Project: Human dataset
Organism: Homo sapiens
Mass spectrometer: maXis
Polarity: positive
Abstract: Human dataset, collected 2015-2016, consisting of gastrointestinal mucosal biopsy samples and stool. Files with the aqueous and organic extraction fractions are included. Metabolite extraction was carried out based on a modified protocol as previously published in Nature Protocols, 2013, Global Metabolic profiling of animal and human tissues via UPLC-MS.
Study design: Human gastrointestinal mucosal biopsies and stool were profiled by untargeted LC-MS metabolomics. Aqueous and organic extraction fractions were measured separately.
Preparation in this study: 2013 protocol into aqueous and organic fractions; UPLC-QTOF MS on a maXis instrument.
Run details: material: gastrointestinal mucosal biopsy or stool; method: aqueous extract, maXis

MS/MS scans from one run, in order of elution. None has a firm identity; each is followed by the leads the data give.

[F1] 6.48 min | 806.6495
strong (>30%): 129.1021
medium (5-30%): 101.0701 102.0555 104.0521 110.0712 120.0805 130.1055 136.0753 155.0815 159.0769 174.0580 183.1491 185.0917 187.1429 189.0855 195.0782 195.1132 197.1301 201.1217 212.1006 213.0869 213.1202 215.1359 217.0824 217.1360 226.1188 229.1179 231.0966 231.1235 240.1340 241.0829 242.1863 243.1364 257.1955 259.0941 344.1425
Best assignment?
Low-mass fragments fit 102.0555 C4H8NO2+, 101.0701 C4H9N2O+. No confident formula. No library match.

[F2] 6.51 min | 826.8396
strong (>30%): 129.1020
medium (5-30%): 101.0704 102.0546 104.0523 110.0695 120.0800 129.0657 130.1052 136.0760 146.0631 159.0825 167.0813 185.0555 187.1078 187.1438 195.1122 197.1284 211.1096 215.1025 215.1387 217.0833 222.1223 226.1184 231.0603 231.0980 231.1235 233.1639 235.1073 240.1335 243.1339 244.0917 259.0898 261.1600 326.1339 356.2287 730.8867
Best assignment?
Low-mass fragments fit 102.0546 C4H8NO2+, 101.0704 C4H9N2O+. No confident formula. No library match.

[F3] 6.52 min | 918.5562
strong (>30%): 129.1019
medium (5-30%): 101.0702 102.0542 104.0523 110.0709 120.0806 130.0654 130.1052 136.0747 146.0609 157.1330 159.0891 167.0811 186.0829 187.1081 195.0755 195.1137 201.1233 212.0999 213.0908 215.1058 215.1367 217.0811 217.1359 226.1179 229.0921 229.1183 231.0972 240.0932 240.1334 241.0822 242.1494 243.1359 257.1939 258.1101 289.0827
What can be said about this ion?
Low-mass fragments fit 130.0654 C9H8N+, 102.0542 C4H8NO2+, 101.0702 C4H9N2O+. No confident formula. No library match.

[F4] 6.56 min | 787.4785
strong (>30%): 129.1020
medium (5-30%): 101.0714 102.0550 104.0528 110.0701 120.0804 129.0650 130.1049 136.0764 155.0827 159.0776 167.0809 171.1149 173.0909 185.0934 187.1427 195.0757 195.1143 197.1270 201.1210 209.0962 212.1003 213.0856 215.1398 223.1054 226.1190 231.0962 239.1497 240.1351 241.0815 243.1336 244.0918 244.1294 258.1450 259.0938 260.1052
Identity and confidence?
Low-mass fragments fit 136.0764 C8H10NO+, 102.0550 C4H8NO2+, 101.0714 C4H9N2O+. Possible markers: 136.0764 (tyrosine immonium). No confident formula. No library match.

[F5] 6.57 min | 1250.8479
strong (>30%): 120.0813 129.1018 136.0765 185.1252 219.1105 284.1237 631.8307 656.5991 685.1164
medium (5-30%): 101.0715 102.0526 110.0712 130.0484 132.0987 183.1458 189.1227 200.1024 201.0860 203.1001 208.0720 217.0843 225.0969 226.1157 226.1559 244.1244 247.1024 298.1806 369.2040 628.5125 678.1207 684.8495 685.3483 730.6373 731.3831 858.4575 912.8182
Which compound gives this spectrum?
Low-mass fragments fit 136.0765 C8H10NO+, 101.0715 C4H9N2O+. Possible markers: 136.0765 (tyrosine immonium). No confident formula. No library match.

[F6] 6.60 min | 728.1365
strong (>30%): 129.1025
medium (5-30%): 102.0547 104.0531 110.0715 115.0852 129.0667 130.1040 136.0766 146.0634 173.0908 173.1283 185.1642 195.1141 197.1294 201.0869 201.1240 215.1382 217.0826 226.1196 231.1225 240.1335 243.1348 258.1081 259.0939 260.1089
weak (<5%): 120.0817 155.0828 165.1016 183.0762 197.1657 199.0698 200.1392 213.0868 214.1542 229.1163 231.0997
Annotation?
Low-mass fragments fit 136.0766 C8H10NO+, 115.0852 C5H11N2O+, 102.0547 C4H8NO2+. No confident formula. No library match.

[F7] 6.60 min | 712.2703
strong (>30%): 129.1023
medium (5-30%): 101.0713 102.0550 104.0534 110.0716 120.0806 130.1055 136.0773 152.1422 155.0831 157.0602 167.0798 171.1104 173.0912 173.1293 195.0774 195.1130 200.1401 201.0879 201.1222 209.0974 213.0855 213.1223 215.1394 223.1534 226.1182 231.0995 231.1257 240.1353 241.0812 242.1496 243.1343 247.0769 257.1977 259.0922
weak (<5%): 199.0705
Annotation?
Low-mass fragments fit 102.0550 C4H8NO2+, 101.0713 C4H9N2O+. No confident formula. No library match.

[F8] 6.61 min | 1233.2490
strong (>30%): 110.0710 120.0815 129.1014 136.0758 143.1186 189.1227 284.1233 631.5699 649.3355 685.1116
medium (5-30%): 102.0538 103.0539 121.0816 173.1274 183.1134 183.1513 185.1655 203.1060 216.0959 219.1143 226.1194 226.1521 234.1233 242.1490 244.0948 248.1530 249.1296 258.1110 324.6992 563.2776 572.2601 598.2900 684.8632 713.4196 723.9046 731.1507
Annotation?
Low-mass fragments fit 143.1186 C7H15N2O+, 103.0539 C8H7+, 102.0538 C4H8NO2+. No confident formula. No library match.

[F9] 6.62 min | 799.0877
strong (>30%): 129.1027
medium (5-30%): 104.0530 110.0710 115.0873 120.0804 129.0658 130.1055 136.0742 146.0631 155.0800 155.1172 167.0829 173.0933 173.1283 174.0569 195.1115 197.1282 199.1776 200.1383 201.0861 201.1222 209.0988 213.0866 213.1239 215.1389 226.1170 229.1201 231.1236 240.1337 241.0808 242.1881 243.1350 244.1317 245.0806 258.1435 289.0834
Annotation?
Low-mass fragments fit 115.0873 C5H11N2O+. No confident formula. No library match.

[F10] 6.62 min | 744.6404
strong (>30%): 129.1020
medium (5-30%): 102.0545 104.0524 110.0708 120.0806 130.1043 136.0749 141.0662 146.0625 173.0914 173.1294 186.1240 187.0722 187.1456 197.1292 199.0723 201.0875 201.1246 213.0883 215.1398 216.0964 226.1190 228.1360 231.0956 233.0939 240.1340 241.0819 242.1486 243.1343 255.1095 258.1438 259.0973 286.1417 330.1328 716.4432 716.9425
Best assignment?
Low-mass fragments fit 102.0545 C4H8NO2+. No confident formula. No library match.

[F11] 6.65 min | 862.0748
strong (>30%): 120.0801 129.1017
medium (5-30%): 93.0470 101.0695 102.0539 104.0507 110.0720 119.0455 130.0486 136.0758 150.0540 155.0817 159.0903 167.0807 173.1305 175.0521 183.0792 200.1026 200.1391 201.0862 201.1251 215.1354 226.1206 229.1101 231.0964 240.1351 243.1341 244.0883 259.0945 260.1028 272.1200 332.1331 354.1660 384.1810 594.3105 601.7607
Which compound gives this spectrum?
Low-mass fragments fit 102.0539 C4H8NO2+, 101.0695 C4H9N2O+. No confident formula. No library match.

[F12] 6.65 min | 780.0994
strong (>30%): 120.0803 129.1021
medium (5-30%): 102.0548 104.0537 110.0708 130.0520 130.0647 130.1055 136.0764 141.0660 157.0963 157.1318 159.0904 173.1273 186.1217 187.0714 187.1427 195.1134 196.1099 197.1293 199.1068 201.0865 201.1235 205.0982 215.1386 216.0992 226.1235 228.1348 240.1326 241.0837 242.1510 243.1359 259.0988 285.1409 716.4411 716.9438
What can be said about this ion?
Low-mass fragments fit 136.0764 C8H10NO+, 130.0647 C9H8N+, 102.0548 C4H8NO2+. No confident formula. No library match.

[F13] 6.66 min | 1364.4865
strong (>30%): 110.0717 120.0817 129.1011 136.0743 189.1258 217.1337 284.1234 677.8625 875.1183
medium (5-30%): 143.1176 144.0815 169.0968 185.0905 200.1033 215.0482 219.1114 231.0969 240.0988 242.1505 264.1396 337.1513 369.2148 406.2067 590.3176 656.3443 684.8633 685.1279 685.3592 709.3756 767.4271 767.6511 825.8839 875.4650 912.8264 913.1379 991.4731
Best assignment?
Low-mass fragments fit 144.0815 C10H10N+. No confident formula. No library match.

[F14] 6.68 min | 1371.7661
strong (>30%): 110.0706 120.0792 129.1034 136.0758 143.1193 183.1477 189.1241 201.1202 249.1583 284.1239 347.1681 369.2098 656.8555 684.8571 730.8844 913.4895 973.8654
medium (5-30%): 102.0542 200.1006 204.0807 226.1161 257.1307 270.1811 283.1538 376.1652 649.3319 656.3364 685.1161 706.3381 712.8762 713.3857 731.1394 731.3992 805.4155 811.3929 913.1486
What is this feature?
Low-mass fragments fit 102.0542 C4H8NO2+. No confident formula. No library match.

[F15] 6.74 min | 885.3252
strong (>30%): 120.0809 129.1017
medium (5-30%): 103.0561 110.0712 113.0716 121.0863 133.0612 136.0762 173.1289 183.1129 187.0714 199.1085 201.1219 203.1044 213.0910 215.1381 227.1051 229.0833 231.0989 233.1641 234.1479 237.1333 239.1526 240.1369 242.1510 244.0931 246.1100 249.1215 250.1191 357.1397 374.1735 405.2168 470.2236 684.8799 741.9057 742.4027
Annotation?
Low-mass fragments fit 113.0716 C5H9N2O+. No confident formula. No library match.

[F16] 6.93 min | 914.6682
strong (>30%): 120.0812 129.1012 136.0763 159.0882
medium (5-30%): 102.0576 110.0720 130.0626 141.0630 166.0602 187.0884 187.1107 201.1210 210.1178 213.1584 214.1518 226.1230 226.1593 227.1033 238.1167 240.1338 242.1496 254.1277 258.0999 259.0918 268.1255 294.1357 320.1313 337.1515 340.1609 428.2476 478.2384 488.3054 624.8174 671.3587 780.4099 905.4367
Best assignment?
Low-mass fragments fit 136.0763 C8H10NO+. Possible markers: 136.0763 (tyrosine immonium). No confident formula. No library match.
